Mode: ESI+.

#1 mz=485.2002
strong (>30%): 317.0845 [C11H18NaO9+] 485.1986 [C21H34NaO11+ (precursor)]
medium (5-30%): 81.0704 [C6H9+] 85.0290 [C4H5O2+] 95.0861 [C7H11+] 107.0859 [C8H11+] 109.1020 [C8H13+] 121.1013 [C9H13+] 123.1174 [C9H15+] 133.1016 [C10H13+] 145.1017 [C11H13+] 147.1164 [C11H15+] 159.1169 [C12H15+] 177.1631 [C13H21+] 201.1643 [C15H21+] 217.0749 305.2470 368.8798
Assignment: Ion C21H34NaO11+, likely [M+Na]+ of C21H34O11; structure open. This scan alone may not settle the call. tR 5.6 min.

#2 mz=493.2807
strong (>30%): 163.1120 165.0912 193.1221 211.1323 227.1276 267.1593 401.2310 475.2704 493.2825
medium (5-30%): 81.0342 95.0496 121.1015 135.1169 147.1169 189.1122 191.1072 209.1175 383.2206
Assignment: Mass differences fit H2O to 475.2704. Ranked ion formulas (unconfirmed): C27H41O8+, score 0.83; C28H37N4O4+, score 0.14. Under C27H41O8+: main product ions: 475.2704 C27H39O7+, 401.2310 C24H33O5+, 383.2206 C24H31O4+, 267.1593 C15H23O4+, 227.1276 C12H19O4+, 211.1323 C12H19O3+, 209.1175 C12H17O3+, 193.1221 C12H17O2+, 191.1072 C12H15O2+, 189.1122 C9H17O4+, 165.0912 C10H13O2+, 163.1120 C11H15O+, 147.1169 C11H15+, 135.1169 C10H15+, 121.1015 C9H13+, 95.0496 C6H7O+, 81.0342 C5H5O+. tR 5.3 min.

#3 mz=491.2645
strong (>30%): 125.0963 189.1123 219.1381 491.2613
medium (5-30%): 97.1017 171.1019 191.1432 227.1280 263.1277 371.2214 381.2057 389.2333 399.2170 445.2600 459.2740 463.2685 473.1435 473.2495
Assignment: Mass differences fit CO to 463.2685, CH2O2 to 445.2600. Ranked ion formulas (unconfirmed): C27H39O8+, score 0.88; C28H35N4O4+, score 0.08. Under C27H39O8+: fragment formulas: 463.2685 C26H39O7+, 445.2600 C26H37O6+, 399.2170 C24H31O5+, 389.2333 C23H33O5+, 381.2057 C24H29O4+, 371.2214 C23H31O4+, 263.1277 C15H19O4+, 227.1280 C12H19O4+, 219.1381 C14H19O2+, 191.1432 C13H19O+, 189.1123 C9H17O4+, 171.1019 C9H15O3+, 125.0963 C8H13O+, 97.1017 C7H13+. tR 5.5 min.

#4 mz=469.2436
strong (>30%): 97.0653 [C6H9O+] 215.0703 [C13H11O3+] 259.0966 277.1074 [C15H17O5+] 469.2418 [C24H37O9+ (precursor)]
medium (5-30%): 71.0498 [C4H7O+] 81.0705 [C6H9+] 85.0291 [C4H5O2+] 95.0860 [C7H11+] 107.0860 [C8H11+] 109.1016 [C8H13+] 121.1016 [C9H13+] 135.1171 [C10H15+] 145.1017 [C11H13+] 147.1172 [C11H15+] 159.1170 [C12H15+] 163.0391 [C9H7O3+] 189.1645 [C14H21+]
Assignment: Composition C24H37O9+; not identified further. This scan alone may not settle the call. tR 5.4 min.

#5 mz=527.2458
strong (>30%): 287.0375 [C9H12NaO9+] 289.0531 [C9H14NaO9+] 527.2449 [C24H40NaO11+ (precursor)]
medium (5-30%): 205.1217 [C13H17O2+] 206.1262 243.0468 [C8H12NaO7+] 245.0625 [C8H14NaO7+] 263.1970 279.1942 [C15H28NaO3+] 483.2566 [C23H40NaO9+]
weak (<5%): 85.0289 [C4H5O2+] 137.0594 [C8H9O2+] 203.0522 224.1348 261.1812 337.1692 365.2318 428.7014
Assignment: Ion C24H40NaO11+, likely [M+Na]+ of C24H40O11; structure open. tR 5.1 min.

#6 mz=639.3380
strong (>30%): 81.0342 [C5H5O+] 193.1225 [C12H17O2+] 211.1330 [C12H19O3+] 267.1593 [C15H23O4+] 639.3370 [C33H51O12+ (precursor)]
medium (5-30%): 83.0862 [C6H11+] 95.0498 [C6H7O+] 109.0289 [C6H5O2+] 111.0443 [C6H7O2+] 127.0392 [C6H7O3+] 147.1170 [C11H15+] 175.1123 [C12H15O+] 285.1708 [C15H25O5+] 355.1751 [C18H27O7+] 459.2735 [C27H39O6+] 477.2830 [C27H41O7+] 495.2952 [C27H43O8+] 621.3240
Assignment: Ion formula probably C33H51O12+. Another ion of the same compound would help confirm this. tR 5.5 min.

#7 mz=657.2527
strong (>30%): 205.0472 [C9H10NaO4+] 657.2513 [C32H42NaO13+ (precursor)]
medium (5-30%): 234.0860 [C11H15NaO4+•] 247.0938 [C12H16NaO4+] 249.0736 [C11H14NaO5+] 415.1357 [C20H24NaO8+] 429.1508 [C21H26NaO8+]
weak (<5%): 54.0339 55.8928 81.0706 [C6H9+] 165.0905 [C10H13O2+] 194.1385 233.0783 [C11H14NaO4+] 245.2298 400.9657 427.1390 460.1745 461.1756
Assignment: Ion C32H42NaO13+, likely [M+Na]+ of C32H42O13; structure open. tR 5.2 min.
Ranked candidates for C32H42O13 [M+Na]+: COc1cc(C(O)C(CO)Oc2c(OC)cc(C(O)C(CO)Oc3c(OC)cc(CCCO)cc3OC)cc2OC)ccc1O (in silico) (0.13); not listed (0.87)

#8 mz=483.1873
strong (>30%): 97.0653 [C6H9O+] 163.0390 [C9H7O3+] 215.0704 [C13H11O3+] 259.0966 [C15H15O4+] 291.1228 [C16H19O5+]
medium (5-30%): 69.0706 [C5H9+] 81.0705 [C6H9+] 241.0857 [C15H13O3+] 273.1121 [C16H17O4+] 335.0918 [C20H15O5+]
weak (<5%): 95.0859 109.1016 [C8H13+] 111.0809 129.0910 147.0441 173.0236 233.0812 442.2506
Assignment: Ion C23H31O11+, likely [M+H]+ of C23H30O11; structure open. tR 5.4 min.

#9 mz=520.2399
strong (>30%): 87.0810 [C5H11O+]
medium (5-30%): 69.0706 [C5H9+] 123.0445 [C7H7O2+] 209.1172 [C12H17O3+]
weak (<5%): 73.0293 85.0290 [C4H5O2+] 97.0288 115.0391 133.0497 145.0496
Assignment: Ion formula probably C23H38NO12+. This scan alone may not settle the call. tR 5.1 min.
Ranked candidates for C23H34O12 [M+NH4]+: CC=Cc1cc(OC)c(OC2OC(COC3OC(C)C(O)C(O)C3O)C(O)C(O)C2O)c(OC)c1 (0.16); not listed (0.84)

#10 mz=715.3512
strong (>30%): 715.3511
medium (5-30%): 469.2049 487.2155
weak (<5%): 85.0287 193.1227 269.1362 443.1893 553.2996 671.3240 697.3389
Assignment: Mass differences fit H2O to 697.3389. Ranked ion formulas (unconfirmed): C33H56NaO15+, score 0.82. Top candidate: [M+Na]+ of C33H56O15. Under C33H56NaO15+: peaks explained: 697.3389 C33H54NaO14+, 671.3240 C31H52NaO14+, 269.1362 C12H22NaO5+, 193.1227 C12H17O2+, 85.0287 C4H5O2+. tR 5.4 min.

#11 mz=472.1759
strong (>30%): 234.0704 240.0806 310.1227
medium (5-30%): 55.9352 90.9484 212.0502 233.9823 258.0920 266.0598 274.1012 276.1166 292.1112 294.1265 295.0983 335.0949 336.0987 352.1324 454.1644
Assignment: Probably not a sample metabolite as such: iron adduct ion, FeC18H39NO7Cl+. tR 5.1 min.

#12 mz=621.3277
strong (>30%): 81.0342 [C5H5O+] 175.1117 [C12H15O+] 193.1226 [C12H17O2+] 211.1331 [C12H19O3+] 301.1433 [C18H21O4+] 621.3284 [C33H49O11+ (precursor)]
medium (5-30%): 83.0862 [C6H11+] 95.0496 [C6H7O+] 109.0289 [C6H5O2+] 111.0808 [C7H11O+] 147.1169 [C11H15+] 157.1013 [C12H13+] 267.1590 [C15H23O4+] 273.1484 [C17H21O3+] 285.1699 [C15H25O5+] 319.1537 [C18H23O5+] 459.2729 [C27H39O6+] 603.3165 [C33H47O10+]
Assignment: Ion formula probably C33H49O11+. tR 5.5 min.

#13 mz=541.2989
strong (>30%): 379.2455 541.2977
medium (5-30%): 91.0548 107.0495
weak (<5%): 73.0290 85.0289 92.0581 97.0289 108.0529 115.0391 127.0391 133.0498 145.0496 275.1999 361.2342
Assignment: Mass differences fit C6H10O5 to 379.2455. Fragments with one fitting formula: 107.0495 C7H7O+, 91.0548 C7H7+. Commonly read as 91.0548 (benzyl or tropylium), though other structures fit. tR 5.4 min.

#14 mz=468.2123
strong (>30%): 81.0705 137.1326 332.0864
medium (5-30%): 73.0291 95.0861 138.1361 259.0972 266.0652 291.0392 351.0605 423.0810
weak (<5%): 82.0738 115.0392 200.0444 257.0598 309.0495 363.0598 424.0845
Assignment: Fragments with one fitting formula: 137.1326 C10H17+, 95.0861 C7H11+, 81.0705 C6H9+, 73.0291 C3H5O2+. Ranked ion formulas (unconfirmed): C25H30N3O6+, score 0.28. tR 5.2 min.

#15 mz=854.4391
strong (>30%): 193.1225 [C12H17O2+] 211.1330 [C12H19O3+] 267.1592 [C15H23O4+] 285.1698 [C15H25O5+] 495.2953 [C27H43O8+]
medium (5-30%): 81.0342 [C5H5O+] 83.0861 [C6H11+] 157.1014 [C12H13+] 175.1118 [C12H15O+] 385.2382 [C24H33O4+] 459.2742 [C27H39O6+] 477.2849 [C27H41O7+]
weak (<5%): 85.0290 [C4H5O2+] 95.0498 [C6H7O+] 111.0809 [C7H11O+] 133.1014 147.1167 [C11H15+] 367.2248
Assignment: Ion formula probably C39H68NO19+. tR 5.5 min.

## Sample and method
Species: Quercus rubra
MS platform: Orbitrap Fusion
Sample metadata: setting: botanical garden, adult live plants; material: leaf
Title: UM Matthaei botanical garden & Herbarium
